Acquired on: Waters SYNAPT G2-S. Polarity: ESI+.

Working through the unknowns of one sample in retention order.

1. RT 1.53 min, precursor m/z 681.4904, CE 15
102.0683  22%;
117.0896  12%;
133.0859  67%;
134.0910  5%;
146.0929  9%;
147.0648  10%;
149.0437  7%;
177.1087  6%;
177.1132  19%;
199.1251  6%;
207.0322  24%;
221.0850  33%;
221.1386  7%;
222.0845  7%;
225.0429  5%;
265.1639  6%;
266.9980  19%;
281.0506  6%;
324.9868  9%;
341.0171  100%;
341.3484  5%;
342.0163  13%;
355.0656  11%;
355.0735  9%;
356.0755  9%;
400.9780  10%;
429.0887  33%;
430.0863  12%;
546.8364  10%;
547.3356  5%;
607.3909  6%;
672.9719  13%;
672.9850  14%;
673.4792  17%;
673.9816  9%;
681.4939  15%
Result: Likely siloxane background ion. Estimated probability 0.95. The spectrum may be mixed.

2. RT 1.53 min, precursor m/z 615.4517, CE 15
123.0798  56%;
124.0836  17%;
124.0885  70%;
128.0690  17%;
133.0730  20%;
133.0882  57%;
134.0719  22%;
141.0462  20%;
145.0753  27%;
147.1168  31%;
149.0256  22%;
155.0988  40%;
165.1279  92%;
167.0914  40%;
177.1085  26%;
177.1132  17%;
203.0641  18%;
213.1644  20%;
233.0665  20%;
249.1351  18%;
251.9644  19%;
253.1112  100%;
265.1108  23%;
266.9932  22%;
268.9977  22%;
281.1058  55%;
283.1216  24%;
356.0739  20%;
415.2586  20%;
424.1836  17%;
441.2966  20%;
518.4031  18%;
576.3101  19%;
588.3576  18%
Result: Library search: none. No formula scored well. Low-mass fragments fit 165.1279 C11H17O+, 147.1168 C11H15+, 145.0753 C9H9N2+. The spectrum may be mixed.

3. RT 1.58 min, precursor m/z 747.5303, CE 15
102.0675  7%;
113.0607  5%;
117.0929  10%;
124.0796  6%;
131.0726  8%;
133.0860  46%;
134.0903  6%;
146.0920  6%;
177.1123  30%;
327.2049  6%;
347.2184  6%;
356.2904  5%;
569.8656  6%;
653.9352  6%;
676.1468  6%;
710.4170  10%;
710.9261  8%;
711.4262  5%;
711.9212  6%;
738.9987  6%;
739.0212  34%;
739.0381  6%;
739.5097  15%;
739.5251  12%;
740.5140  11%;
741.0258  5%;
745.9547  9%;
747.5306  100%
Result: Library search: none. No formula scored well. Low-mass fragments fit 146.0920 C5H12N3O2+, 113.0607 C6H9O2+. The spectrum may be mixed.

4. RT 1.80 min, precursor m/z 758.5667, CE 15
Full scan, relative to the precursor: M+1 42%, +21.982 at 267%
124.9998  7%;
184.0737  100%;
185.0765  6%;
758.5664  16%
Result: Likely the lipid PC 34:2 (C42H80NO8P, [M+H]+). Estimated probability 0.81.
Assigned peaks: 758.5664 = precursor; 184.0737 = C5H15NO4P+; 124.9998 = C2H6O4P+

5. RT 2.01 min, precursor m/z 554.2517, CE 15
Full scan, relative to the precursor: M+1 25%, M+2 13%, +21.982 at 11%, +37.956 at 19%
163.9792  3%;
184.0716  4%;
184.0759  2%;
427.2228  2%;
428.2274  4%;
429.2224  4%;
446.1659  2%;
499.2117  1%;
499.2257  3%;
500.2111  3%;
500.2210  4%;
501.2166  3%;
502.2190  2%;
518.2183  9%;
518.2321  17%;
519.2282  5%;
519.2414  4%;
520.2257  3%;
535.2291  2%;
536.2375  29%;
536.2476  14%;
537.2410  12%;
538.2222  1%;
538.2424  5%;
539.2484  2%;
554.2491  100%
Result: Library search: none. No formula scored well. Losses from the precursor: 2 H2O to 518.2321, 3 H2O to 500.2210.

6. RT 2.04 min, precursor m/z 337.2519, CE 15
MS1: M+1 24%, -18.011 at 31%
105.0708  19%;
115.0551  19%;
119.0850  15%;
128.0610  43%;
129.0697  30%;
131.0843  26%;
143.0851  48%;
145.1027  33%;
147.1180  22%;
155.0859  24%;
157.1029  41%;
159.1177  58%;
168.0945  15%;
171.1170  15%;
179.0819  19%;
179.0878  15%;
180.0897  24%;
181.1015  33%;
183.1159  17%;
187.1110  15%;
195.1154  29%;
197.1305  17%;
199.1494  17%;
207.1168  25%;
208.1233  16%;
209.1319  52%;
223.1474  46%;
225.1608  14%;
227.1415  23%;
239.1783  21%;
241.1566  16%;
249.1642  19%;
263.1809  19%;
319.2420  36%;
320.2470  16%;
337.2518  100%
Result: Ion formula probably C24H33O+. A better scan would help confirm this. Estimated probability 0.81.
Assigned peaks: 337.2518 = precursor; 319.2420 = C24H31+; 263.1809 = C20H23+; 249.1642 = C19H21+; 239.1783 = C18H23+; 223.1474 = C17H19+; 209.1319 = C16H17+; 207.1168 = C16H15+; 187.1110 = C13H15O+; 181.1015 = C14H13+; 171.1170 = C13H15+; 159.1177 = C12H15+; 155.0859 = C12H11+; 143.0851 = C11H11+; 129.0697 = C10H9+; 119.0850 = C9H11+; 115.0551 = C9H7+; 105.0708 = C8H9+

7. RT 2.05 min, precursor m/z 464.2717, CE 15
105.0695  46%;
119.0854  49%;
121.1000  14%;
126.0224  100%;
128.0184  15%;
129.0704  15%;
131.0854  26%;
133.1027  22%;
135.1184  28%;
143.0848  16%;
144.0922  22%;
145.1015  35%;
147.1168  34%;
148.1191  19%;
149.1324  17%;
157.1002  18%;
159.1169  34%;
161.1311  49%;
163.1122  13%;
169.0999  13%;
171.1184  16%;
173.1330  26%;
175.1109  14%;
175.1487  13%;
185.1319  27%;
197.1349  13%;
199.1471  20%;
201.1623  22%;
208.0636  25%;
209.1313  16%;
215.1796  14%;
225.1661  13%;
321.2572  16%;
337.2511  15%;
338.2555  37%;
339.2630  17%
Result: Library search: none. No formula scored well. Low-mass fragments fit 173.1330 C13H17+, 163.1122 C11H15O+, 159.1169 C12H15+, 149.1324 C11H17+, 147.1168 C11H15+, 145.1015 C11H13+, 143.0848 C11H11+, 131.0854 C10H11+, 129.0704 C10H9+, 119.0854 C9H11+, 105.0695 C8H9+.

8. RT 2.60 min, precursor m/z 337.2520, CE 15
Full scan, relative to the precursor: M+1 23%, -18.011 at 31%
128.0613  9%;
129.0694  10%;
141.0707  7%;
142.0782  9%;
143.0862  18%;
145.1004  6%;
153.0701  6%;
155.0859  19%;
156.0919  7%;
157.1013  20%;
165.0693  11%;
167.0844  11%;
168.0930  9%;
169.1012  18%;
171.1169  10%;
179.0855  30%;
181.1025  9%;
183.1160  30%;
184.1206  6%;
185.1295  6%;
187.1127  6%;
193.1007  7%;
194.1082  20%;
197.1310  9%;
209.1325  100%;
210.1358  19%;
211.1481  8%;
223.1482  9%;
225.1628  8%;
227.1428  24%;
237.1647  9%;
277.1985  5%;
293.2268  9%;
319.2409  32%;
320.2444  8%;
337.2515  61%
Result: Likely calcium adduct ion: CaC18H37N2O+. Estimated probability 0.60.

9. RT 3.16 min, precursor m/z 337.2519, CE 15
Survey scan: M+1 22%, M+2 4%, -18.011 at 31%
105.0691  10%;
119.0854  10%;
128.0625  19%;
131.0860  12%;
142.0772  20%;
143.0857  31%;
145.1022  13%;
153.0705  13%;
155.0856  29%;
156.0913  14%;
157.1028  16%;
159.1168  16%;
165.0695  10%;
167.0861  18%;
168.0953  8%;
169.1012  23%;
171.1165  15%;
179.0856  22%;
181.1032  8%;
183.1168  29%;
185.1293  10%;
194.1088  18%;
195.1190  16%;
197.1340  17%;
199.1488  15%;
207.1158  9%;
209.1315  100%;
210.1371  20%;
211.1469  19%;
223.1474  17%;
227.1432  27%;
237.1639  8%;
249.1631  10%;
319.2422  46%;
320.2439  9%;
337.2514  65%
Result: Ion formula probably C24H33O+. A better scan would help confirm this. Estimated probability 0.76.
Assigned peaks: 337.2514 = precursor; 319.2422 = C24H31+; 249.1631 = C19H21+; 237.1639 = C18H21+; 227.1432 = C16H19O+; 223.1474 = C17H19+; 209.1315 = C16H17+; 207.1158 = C16H15+; 199.1488 = C15H19+; 194.1088 = C15H14+•; 183.1168 = C14H15+; 179.0856 = C14H11+; 171.1165 = C13H15+; 169.1012 = C13H13+; 167.0861 = C13H11+; 165.0695 = C13H9+; 159.1168 = C12H15+; 155.0856 = C12H11+; 153.0705 = C12H9+; 145.1022 = C11H13+; 143.0857 = C11H11+; 142.0772 = C11H10+•; 131.0860 = C10H11+; 128.0625 = C10H8+•; 119.0854 = C9H11+; 105.0691 = C8H9+

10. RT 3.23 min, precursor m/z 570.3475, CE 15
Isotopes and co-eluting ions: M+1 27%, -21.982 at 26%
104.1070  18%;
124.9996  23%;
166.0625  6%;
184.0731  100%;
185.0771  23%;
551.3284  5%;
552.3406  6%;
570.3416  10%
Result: A weak lead: LPC 22:6, C30H50NO7P, [M+H]+. The selected precursor is its M+2 isotope peak. Estimated probability 0.64.

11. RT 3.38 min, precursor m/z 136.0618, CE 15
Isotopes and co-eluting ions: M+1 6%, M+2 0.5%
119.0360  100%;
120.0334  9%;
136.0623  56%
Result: The ion is C5H6N5+. Class: Imidazopyrimidines. A better scan would help confirm this. Estimated probability 0.96.
Assigned peaks: 136.0623 = precursor; 119.0360 = C5H3N4+

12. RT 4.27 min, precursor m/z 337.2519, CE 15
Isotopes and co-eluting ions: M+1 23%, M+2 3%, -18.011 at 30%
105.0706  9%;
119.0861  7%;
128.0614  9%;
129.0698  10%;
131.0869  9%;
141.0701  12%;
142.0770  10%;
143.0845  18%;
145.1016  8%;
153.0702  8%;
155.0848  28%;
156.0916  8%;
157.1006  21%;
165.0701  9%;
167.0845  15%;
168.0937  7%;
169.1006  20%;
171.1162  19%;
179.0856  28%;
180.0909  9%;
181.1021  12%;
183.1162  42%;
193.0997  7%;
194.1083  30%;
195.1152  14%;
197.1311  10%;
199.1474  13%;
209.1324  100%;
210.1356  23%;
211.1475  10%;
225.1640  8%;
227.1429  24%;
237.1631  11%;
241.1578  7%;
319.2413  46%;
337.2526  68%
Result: Ion formula probably C24H33O+. A better scan would help confirm this. Estimated probability 0.83.
Assigned peaks: 337.2526 = precursor; 319.2413 = C24H31+; 241.1578 = C17H21O+; 237.1631 = C18H21+; 227.1429 = C16H19O+; 225.1640 = C17H21+; 211.1475 = C16H19+; 209.1324 = C16H17+; 199.1474 = C15H19+; 194.1083 = C15H14+•; 183.1162 = C14H15+; 181.1021 = C14H13+; 179.0856 = C14H11+; 171.1162 = C13H15+; 169.1006 = C13H13+; 165.0701 = C13H9+; 157.1006 = C12H13+; 155.0848 = C12H11+; 153.0702 = C12H9+; 145.1016 = C11H13+; 141.0701 = C11H9+; 129.0698 = C10H9+; 119.0861 = C9H11+; 105.0706 = C8H9+

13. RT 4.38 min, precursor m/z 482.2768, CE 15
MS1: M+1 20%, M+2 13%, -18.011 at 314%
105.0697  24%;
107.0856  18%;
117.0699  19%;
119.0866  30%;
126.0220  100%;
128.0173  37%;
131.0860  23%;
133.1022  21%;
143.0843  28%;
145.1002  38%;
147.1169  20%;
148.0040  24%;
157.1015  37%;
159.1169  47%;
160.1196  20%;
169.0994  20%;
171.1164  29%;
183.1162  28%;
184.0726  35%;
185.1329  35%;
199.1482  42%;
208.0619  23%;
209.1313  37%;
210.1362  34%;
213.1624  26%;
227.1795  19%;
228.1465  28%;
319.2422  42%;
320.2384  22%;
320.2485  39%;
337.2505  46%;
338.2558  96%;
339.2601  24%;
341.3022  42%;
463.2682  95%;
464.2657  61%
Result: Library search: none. No formula scored well. Low-mass fragments fit 171.1164 C13H15+, 159.1169 C12H15+, 157.1015 C12H13+, 147.1169 C11H15+, 131.0860 C10H11+, 117.0699 C9H9+, 107.0856 C8H11+, 105.0697 C8H9+.

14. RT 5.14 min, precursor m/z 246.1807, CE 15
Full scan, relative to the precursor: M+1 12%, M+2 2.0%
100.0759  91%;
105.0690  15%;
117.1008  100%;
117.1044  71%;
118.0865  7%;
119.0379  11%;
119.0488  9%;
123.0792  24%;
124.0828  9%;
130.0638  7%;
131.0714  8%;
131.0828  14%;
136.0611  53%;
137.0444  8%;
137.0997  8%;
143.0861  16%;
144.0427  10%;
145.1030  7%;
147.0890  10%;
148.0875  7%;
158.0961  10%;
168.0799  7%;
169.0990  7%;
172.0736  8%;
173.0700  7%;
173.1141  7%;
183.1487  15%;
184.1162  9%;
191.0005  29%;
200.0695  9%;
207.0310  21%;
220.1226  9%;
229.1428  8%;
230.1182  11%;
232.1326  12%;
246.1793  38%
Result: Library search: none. No formula scored well. Low-mass fragments fit 118.0865 C5H12NO2+, 100.0759 C5H10NO+.

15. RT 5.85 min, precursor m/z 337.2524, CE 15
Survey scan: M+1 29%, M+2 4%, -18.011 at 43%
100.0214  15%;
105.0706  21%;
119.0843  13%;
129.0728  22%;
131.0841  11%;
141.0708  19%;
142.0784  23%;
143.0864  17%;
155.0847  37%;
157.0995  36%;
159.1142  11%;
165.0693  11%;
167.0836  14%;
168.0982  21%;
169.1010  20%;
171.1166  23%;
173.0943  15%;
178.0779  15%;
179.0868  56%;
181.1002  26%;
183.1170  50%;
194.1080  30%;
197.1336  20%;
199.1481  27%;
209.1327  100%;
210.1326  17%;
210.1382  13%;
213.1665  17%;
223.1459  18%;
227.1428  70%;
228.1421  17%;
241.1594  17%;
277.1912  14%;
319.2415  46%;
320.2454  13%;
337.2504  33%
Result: Likely calcium adduct ion: CaC18H37N2O+. Estimated probability 0.60.

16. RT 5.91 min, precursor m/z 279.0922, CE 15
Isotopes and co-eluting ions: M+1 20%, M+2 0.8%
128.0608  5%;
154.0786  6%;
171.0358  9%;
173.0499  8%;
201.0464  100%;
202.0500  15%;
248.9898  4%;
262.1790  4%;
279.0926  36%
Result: Tentatively Triphenylphosphine oxide, O=P(c1ccccc1)(c1ccccc1)c1ccccc1 (C18H15OP, [M+H]+). Class: Benzene and substituted derivatives. A better scan would help confirm this. Estimated probability 0.69.
Chance of each structure for C18H15OP [M+H]+: 0.69 Triphenylphosphine oxide, O=P(c1ccccc1)(c1ccccc1)c1ccccc1; 0.31 not listed
Assigned peaks: 279.0926 = precursor; 201.0464 = C12H10OP+
